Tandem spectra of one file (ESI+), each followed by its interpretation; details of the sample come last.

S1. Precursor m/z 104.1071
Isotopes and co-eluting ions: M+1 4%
strong (>30%): 75.0810 [C4H11O+] 60.0555 81.9265 74.0714 61.0718 87.0639
medium (5-30%): 86.0480
weak (<5%): 58.0069
Call: Best ion formula, uncertain: C5H14NO+. It comes off at 56.9 min. Collision energy 35.
Structure candidates for C5H14NO [M]+, most likely first: Choline, C[N+](C)(C)CCO: 26%; other: 74%

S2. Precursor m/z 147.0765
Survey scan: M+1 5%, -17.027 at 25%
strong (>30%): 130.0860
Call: Best ion formula, uncertain: C5H11N2O3+. This scan alone may not settle the call. Some main peaks are unassigned, so the spectrum may be mixed. It comes off at 6.0 min. Collision energy 35.

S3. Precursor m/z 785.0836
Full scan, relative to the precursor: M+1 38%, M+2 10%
strong (>30%): 319.0419 337.0631
medium (5-30%): 261.1136 444.9986 489.0765 278.9733 614.7797 427.1263 337.9739 320.0739 463.0795 [C28H15O7+] 273.0776 [C15H13O5+] 303.1252 596.8360 301.1365
weak (<5%): 245.1698 233.0829 [C13H13O4+] 247.1644 445.9410
Call: Best ion formula, uncertain: C34H25O22+. This scan alone may not settle the call. It comes off at 22.1 min. Collision energy 35.

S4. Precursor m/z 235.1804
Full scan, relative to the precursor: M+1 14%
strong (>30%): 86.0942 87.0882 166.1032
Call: Best ion formula, uncertain: C14H23N2O+. Some main peaks are unassigned, so the spectrum may be mixed. It comes off at 8.1 min. Collision energy 35.

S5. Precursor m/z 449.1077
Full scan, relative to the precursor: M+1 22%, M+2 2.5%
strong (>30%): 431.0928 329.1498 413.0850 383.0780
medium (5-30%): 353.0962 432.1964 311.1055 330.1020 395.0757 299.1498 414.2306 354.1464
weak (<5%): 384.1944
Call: Ion formula C21H21O11+; adduct and structure open. It comes off at 18.5 min. Collision energy 35.

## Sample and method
Listed for the study as a whole: Jatropha curcas, blank sample
MS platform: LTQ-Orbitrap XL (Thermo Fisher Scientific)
Sample: tissue: fruit; organism: Jatropha curcas; isolate: KDRI2022_SE15_JC0002; dev stage: stage 2
Study: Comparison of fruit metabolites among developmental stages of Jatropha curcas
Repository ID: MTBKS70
